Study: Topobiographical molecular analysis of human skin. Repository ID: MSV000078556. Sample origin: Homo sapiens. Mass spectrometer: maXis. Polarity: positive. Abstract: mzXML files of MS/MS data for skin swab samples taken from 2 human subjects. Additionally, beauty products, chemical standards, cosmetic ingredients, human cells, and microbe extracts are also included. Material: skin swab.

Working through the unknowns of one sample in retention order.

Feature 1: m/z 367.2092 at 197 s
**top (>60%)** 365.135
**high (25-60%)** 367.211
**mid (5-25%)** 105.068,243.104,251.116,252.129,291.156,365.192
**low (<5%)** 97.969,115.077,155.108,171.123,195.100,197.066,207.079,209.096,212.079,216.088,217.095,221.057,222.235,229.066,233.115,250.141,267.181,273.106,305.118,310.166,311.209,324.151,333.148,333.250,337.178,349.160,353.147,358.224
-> Ion formula probably C18H32NaO6+. The call may need more than this one scan. Some main peaks are unassigned, so the spectrum may be mixed.

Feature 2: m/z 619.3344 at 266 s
**top (>60%)** 619.330 [C28H52NaO13+ (precursor)]
**mid (5-25%)** 97.056,121.097,197.010,201.058 [C5H13O8+],211.064,213.135,229.078,246.144,254.138,255.225,258.218,261.137,265.163 [C12H25O6+],267.145 [C11H23O7+],275.256 [C16H35O3+],277.093 [C11H17O8+],277.129 [C12H21O7+],293.195 [C14H29O6+],337.103,339.193,339.226,341.272,343.126,347.089 [C12H20NaO10+],365.133,385.189,391.277 [C22H40NaO4+],440.221,448.143,457.278,459.251,483.663,494.184,600.373,609.607
-> Ion formula probably C28H52NaO13+. This ion alone may not settle the call.

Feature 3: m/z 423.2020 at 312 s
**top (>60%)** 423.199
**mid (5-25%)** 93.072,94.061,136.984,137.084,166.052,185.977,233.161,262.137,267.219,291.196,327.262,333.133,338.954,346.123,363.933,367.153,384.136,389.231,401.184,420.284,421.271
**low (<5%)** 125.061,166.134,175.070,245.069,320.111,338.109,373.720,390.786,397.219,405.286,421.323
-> Ion formula probably C20H32NaO8+. This ion alone may not settle the call.

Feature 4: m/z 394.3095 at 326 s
**top (>60%)** 394.306 [C22H40N3O3+ (precursor)]
**high (25-60%)** 110.072 [C5H8N3+],156.076 [C6H10N3O2+]
**mid (5-25%)** 93.045 [C5H5N2+],95.059 [C5H7N2+],119.085 [C9H11+],130.009,131.084 [C10H11+],140.917,145.831,149.127 [C6H17N2O2+],151.100,157.083,165.070 [C13H9+],181.117,193.160,198.016,207.211 [C15H27+],208.854,209.974,211.961,212.105 [C14H14NO+],221.160,244.867,255.204 [C14H27N2O2+],268.156,281.179,288.228,294.166,305.100,312.132,333.660,348.302 [C21H38N3O+ (loss of CH2O2)],355.212,365.228,378.297
-> Tentatively C16:0 N-Acyl Histidine, CCCCCCCCCCCCCCCC(=O)NC(Cc1cnc[nH]1)C(=O)O or a related isomer (C22H39N3O3, [M+H]+). Likely class: Carboxylic acids and derivatives.
Possible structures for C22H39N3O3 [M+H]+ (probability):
- C16:0 N-Acyl Histidine, CCCCCCCCCCCCCCCC(=O)NC(Cc1cnc[nH]1)C(=O)O 25%
- CCCCCCCCCCCCCC(=O)NC(Cc1cnc[nH]1)C(=O)OCC 7%
- other 68%

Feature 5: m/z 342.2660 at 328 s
**top (>60%)** 163.074 [C10H11O2+]
**high (25-60%)** 105.033 [C7H5O+]
**mid (5-25%)** 95.083,105.068 [C8H9+],106.035,106.050 [C3H8NO3+],112.083,141.960,167.144,171.128,195.180,235.167,237.215,261.185 [C17H25O2+ (loss of C2H11NO2)],271.177,271.223 [C16H31O3+ (loss of C3H5NO)],323.232,325.158,325.294,340.254,342.265 [C19H36NO4+ (precursor)]
**low (<5%)** 143.111,164.078,219.206,243.062,260.822,261.227,263.017,273.178,277.192,325.229,326.011
-> Ion formula probably C19H36NO4+. A better scan would help confirm this.

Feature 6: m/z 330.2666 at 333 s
**top (>60%)** 149.060 [C9H9O2+]
**high (25-60%)** 105.033 [C7H5O+],106.049 [C3H8NO3+]
**mid (5-25%)** 150.062,165.053,279.230,330.264 [C18H36NO4+ (precursor)]
**low (<5%)** 95.088,96.880,106.069,110.071,119.081,121.029,121.103,127.059,137.091,139.136,148.921,149.090,157.091,159.106,161.978,187.148,208.031,235.209,237.226,261.225,285.097,295.234,299.108,310.304,311.217,312.250 [C18H34NO3+ (loss of H2O)],315.196,315.238,328.288
-> Ion formula probably C18H36NO4+. A better scan would help confirm this.

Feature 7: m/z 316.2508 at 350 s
**top (>60%)** 149.059 [C9H9O2+]
**mid (5-25%)** 105.036,106.049 [C3H8NO3+],106.086 [C4H12NO2+],150.065,153.133,166.129,179.151,202.035,229.144 [C12H21O4+ (loss of C5H13N)],233.162,277.211,281.256,283.225,298.303,299.314,308.692,314.302
-> Ion formula probably C17H34NO4+. A better scan would help confirm this.

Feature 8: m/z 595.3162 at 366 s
**top (>60%)** 177.091 [C11H13O2+]
**high (25-60%)** 105.033 [C7H5O+],273.169 [C14H25O5+],377.196 [C21H29O6+],401.215 [C20H33O8+]
**mid (5-25%)** 101.062,111.042 [C6H7O2+],123.042 [C7H7O2+],163.073 [C10H11O2+],178.093,201.111 [C10H17O4+],227.174,274.170,311.160 [C20H23O3+],329.886,330.164,362.126,378.198,402.220,427.247,437.185,473.275 [C24H41O9+],474.281,506.250,506.290,577.298 [C31H45O10+ (loss of H2O)]
**low (<5%)** 119.081,135.008,179.094,223.065,242.911,364.131,395.209,401.710,422.203,589.302
-> Ion formula probably C31H47O11+. A better scan would help confirm this.

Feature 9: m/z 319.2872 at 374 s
**top (>60%)** 151.098 [C6H15O4+]
**high (25-60%)** 133.086
**mid (5-25%)** 82.975,107.071 [C4H11O3+],111.119,113.136,117.095,121.081,127.148 [C9H19+],134.089,150.063,152.100,169.192 [C12H25+],175.110,191.069,203.175,208.182,213.223,219.171,235.206 [C16H27O+ (loss of C2H12O3)],236.229,251.170,254.157,276.130,279.192,281.219,283.166,293.201,300.264,304.192,317.209,319.287
-> C18H39O4+; most likely C18H38O4 as [M+H]+. No structure assigned. A better scan would help confirm this.
Possible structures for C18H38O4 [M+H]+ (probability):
- Triethylene Glycol Monododecyl Ether, CCCCCCCCCCCCOCCOCCOCCO 11%
- other 89%

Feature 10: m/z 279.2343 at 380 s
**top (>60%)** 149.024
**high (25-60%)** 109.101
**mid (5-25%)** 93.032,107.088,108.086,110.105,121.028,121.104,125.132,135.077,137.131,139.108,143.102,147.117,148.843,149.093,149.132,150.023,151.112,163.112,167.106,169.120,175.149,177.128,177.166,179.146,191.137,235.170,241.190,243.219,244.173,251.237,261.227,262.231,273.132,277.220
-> Ion formula probably C18H31O2+. A better scan would help confirm this. Some main peaks are unassigned, so the spectrum may be mixed.

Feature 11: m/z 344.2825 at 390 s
**top (>60%)** 163.074 [C10H11O2+]
**mid (5-25%)** 105.034 [C7H5O+],106.050 [C3H8NO3+],107.046,109.099 [C8H13+],137.137,139.150,143.066,144.148,164.078,189.163 [C14H21+],222.101,225.083,231.138,239.240,240.224,243.127,247.109,259.085,265.227,298.029,310.255,312.188,319.194,327.249 [C19H35O4+ (loss of NH3)],330.092,342.217
**low (<5%)** 106.034,194.071,201.165,205.155,247.241 [C18H31+ (loss of CH7NO4)],289.170,301.144,306.721,342.256
-> Ion formula probably C19H38NO4+. A better scan would help confirm this.

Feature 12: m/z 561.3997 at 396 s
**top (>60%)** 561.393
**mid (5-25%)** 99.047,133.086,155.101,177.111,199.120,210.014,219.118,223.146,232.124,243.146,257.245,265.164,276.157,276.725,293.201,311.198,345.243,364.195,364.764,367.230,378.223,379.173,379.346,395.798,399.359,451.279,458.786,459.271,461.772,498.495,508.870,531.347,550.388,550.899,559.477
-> Ion formula probably C28H58NaO9+. This ion alone may not settle the call.

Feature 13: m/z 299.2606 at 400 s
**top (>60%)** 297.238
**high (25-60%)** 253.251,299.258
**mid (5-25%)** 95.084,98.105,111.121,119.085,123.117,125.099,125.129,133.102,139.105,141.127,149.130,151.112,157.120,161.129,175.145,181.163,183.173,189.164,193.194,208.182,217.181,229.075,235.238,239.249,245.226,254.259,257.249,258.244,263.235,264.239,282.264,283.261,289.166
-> Ion formula probably C18H35O3+.

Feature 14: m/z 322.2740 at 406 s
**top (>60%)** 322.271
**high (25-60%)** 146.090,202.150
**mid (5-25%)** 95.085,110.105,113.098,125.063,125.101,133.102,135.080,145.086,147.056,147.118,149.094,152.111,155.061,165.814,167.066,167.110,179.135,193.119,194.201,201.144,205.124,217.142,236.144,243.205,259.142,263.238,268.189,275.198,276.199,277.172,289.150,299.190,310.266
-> Ion formula probably C20H36NO2+.

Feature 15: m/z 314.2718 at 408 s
**top (>60%)** 239.236 [C16H31O+ (loss of C2H5NO2)]
**high (25-60%)** 109.100 [C8H13+],111.117 [C8H15+],123.116 [C9H15+],149.059,314.269 [C18H36NO3+ (precursor)]
**mid (5-25%)** 95.084 [C7H11+],97.100 [C7H13+],105.033 [C7H5O+],113.134,122.107,125.133 [C9H17+],137.058 [C8H9O2+],137.132 [C10H17+],139.147 [C10H19+],143.109,143.140,151.149,155.180 [C11H23+],165.159,189.163,203.177 [C15H23+],207.177,221.224 [C16H29+ (loss of C2H7NO3)],235.207 [C16H27O+ (loss of C2H9NO2)],240.241,263.237,269.281,277.250,279.232 [C18H31O2+ (loss of H2O + NH3)],291.159,295.263,297.260,299.257,306.188,312.258
-> Ion formula probably C18H36NO3+.
Possible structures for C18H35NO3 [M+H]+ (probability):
- N-palmitoylglycine, CCCCCCCCCCCCCCCC(=O)NCC(=O)O 25%
- other 75%

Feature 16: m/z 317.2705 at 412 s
**top (>60%)** 299.257 [C18H35O3+ (loss of H2O)]
**high (25-60%)** 105.032,149.059,225.220 [C15H29O+ (loss of C3H8O3)]
**mid (5-25%)** 95.087,96.084,97.101 [C7H13+],105.074,109.102 [C8H13+],111.119,113.058 [C6H9O2+],123.118 [C9H15+],125.129,126.135,127.148 [C9H19+],129.826,133.100 [C10H13+],145.088,167.145,179.143,183.100,191.096,201.152,207.210 [C15H27+],221.227 [C16H29+ (loss of C2H8O4)],226.223,239.249,241.157,243.232 [C15H31O2+ (loss of C3H6O2)],245.228,246.227,265.266,274.184,282.250,297.175,300.261
-> A weak lead: MG 15:0, C18H36O4, [M+H]+.
